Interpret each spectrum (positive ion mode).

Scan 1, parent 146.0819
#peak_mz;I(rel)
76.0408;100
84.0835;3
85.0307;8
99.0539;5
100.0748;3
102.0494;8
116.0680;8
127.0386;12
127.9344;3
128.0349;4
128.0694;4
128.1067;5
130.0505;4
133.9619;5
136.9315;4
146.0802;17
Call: Tentative composition C6H12NO3+. A better scan would help confirm this. Retention time: 1.2 min.

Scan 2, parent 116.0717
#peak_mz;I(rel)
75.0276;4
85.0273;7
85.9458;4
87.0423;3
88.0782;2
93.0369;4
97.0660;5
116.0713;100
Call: Losses from the precursor: CO to 88.0782. Retention time: 1.2 min.

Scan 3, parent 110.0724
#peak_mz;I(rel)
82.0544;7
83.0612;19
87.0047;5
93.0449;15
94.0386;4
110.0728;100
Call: Losses from the precursor: HCN to 83.0612. Fragments with one fitting formula: 93.0449 C5H5N2+, 83.0612 C4H7N2+. Retention time: 1.3 min.

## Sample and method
Organism or sample type: Mus musculus
Acquired on: maXis 4G
Preparation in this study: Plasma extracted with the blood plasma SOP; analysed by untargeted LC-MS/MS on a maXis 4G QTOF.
Group: germ-free mouse
Study: Nobel twin study blood plasma
Accession: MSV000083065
